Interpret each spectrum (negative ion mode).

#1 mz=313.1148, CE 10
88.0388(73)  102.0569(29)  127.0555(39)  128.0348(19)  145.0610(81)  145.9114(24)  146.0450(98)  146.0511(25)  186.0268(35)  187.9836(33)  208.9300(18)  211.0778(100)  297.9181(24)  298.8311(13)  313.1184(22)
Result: Not annotated. Elutes at 0.8 min.

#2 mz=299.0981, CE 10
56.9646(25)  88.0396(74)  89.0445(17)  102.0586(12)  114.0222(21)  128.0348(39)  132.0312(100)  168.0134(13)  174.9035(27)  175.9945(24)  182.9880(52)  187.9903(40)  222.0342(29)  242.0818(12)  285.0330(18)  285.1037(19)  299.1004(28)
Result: Not annotated. Elutes at 0.8 min.

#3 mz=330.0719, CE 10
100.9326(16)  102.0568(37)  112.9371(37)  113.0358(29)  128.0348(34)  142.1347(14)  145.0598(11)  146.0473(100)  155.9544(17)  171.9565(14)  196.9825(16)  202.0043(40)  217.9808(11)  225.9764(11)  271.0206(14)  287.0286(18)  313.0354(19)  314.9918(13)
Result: Not annotated. Elutes at 0.8 min.

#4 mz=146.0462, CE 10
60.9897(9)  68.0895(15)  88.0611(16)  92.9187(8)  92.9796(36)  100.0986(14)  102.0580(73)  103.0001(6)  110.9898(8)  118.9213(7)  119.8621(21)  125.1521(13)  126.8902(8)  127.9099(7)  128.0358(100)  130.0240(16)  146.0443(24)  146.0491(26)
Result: Precursor loses H2O to 128.0358, CO2 to 102.0580. Elutes at 0.8 min.

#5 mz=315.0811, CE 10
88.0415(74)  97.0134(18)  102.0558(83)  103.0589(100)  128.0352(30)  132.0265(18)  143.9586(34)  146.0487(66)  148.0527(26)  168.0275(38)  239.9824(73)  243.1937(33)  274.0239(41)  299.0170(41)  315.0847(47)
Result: Not annotated. Elutes at 0.8 min.

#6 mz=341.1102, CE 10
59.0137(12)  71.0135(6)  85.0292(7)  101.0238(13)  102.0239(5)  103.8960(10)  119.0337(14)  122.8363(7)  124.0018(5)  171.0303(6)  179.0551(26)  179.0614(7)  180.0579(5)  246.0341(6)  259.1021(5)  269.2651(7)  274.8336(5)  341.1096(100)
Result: Not annotated. Elutes at 0.9 min.

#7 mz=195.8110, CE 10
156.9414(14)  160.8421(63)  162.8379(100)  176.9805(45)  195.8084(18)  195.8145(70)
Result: Reads as inorganic or metal-containing ion. A better scan would help confirm this. Estimated probability 0.70. Elutes at 1.1 min.

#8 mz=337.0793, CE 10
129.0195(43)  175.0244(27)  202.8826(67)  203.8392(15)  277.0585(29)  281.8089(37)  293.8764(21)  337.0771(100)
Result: Precursor loses C2H4O2 to 277.0585. Elutes at 1.1 min.

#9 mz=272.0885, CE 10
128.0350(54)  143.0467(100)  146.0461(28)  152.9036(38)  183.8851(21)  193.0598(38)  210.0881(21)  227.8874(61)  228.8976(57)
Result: Precursor loses C5H7NO3 to 143.0467. Elutes at 1.2 min.

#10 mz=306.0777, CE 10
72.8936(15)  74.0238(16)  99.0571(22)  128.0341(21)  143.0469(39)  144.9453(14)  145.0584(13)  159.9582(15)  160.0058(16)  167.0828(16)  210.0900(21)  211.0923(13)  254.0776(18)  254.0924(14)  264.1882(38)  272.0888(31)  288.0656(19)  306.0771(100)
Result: Not annotated. Elutes at 1.2 min.

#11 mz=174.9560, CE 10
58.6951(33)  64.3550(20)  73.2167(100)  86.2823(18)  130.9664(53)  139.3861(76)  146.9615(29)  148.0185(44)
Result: Ion formula probably CH5O6P2-. Some main peaks are unassigned, so the spectrum may be mixed. Elutes at 2.3 min.

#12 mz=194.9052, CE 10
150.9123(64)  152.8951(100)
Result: Reads as inorganic or metal-containing ion. A better scan would help confirm this. Estimated probability 0.78. Elutes at 2.6 min.

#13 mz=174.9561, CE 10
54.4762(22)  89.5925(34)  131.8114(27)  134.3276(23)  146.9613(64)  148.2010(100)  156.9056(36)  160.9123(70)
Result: Reads as inorganic or metal-containing ion. A better scan would help confirm this. Estimated probability 0.74. Elutes at 3.0 min.

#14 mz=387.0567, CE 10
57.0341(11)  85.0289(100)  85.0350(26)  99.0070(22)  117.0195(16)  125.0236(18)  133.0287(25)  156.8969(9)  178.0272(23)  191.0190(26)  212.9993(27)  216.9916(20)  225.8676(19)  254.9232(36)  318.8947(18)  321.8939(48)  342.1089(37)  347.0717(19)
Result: No annotation. Elutes at 3.3 min.

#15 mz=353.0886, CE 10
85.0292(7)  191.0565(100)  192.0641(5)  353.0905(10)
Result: Tentative formulas, best first: C14H17N4O5S- (84% of fragment height). Elutes at 3.6 min.

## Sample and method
MS platform: Waters SYNAPT G2-S
